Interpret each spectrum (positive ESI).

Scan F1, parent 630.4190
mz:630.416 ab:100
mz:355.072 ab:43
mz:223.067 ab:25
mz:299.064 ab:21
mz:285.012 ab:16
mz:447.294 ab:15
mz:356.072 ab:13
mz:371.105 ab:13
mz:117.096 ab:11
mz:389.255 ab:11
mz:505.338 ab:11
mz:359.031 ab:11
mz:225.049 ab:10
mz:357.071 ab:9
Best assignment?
Reads as siloxane background ion. Estimated probability 0.95. Retention 9.0 min.

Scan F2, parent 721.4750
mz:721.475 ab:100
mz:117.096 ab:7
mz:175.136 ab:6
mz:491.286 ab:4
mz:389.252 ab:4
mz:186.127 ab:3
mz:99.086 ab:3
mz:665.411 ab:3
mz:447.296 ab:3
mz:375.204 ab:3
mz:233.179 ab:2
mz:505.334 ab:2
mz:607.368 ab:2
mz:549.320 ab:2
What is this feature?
Neutral losses: C4H8 to 665.411. Retention 8.6 min.

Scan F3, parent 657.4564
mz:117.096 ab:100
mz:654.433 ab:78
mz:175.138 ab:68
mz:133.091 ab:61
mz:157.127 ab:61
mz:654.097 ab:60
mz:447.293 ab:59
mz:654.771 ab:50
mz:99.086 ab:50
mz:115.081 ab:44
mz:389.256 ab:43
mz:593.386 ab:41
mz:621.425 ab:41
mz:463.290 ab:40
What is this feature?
Ion formula probably C34H66NaO10+. The call may need more than this one scan. Much of the strong signal is not assigned to this ion. Retention 9.6 min.

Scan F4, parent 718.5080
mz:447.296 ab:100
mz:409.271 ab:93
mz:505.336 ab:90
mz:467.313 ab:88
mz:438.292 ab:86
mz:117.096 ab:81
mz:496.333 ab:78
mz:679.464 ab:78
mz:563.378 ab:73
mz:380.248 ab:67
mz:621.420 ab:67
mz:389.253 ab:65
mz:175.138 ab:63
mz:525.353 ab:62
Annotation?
Tentative formulas, best first: C38H73NO9P+ 0.18. Retention 11.8 min.

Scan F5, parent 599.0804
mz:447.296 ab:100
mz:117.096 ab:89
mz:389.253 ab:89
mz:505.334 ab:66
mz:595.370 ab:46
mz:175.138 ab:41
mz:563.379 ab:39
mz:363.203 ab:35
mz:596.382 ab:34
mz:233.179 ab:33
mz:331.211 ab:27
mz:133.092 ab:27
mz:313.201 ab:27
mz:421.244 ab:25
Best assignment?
Not annotated. Retention 9.1 min.

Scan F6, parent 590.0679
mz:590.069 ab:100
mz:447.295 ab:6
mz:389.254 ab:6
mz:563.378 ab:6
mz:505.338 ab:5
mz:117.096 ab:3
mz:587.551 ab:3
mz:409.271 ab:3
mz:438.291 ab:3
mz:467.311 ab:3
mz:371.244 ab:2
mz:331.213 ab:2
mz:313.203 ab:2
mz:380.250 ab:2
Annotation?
Reads as inorganic or metal-containing ion. This scan alone may not settle the call. Estimated probability 0.78. Retention 10.1 min.

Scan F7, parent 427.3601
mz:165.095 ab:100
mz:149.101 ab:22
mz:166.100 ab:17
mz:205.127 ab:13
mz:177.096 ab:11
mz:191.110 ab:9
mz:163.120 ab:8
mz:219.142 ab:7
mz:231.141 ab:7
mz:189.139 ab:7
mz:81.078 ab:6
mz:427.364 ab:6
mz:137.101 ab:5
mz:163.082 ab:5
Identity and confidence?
Composition C29H47O2+; not identified further. This scan alone may not settle the call. Much of the strong signal is not assigned to this ion. Retention 8.3 min.

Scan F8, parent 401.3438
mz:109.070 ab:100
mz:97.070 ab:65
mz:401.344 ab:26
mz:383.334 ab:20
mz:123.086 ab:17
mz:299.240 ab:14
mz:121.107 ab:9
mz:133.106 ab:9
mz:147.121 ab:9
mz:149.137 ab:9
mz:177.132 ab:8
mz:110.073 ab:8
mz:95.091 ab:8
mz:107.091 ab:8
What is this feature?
C27H45O2+; most likely C27H44O2 as [M+H]+. No structure assigned. Much of the strong signal is not assigned to this ion. Retention 8.2 min.

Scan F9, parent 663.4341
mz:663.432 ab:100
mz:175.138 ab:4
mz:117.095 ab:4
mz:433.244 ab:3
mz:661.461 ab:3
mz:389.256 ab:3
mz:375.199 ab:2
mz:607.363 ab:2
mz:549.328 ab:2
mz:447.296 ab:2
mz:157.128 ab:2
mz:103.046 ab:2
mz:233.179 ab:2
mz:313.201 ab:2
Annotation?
Unknown. Retention 8.2 min.

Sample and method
Sample origin: Mus musculus
Acquired on: impact
Latitude and longitude as deposited: 32.84 N, 117.26 W
Time: day 64 post-infection
Treatment: Trypanosoma cruzi infection (CL+Luc)
Material: feces
Extract: 50% methanol
Health: Chagas disease (infected)
Infection phase: post
Method: LC-MS C18 positive ESI, maXis Impact
Repository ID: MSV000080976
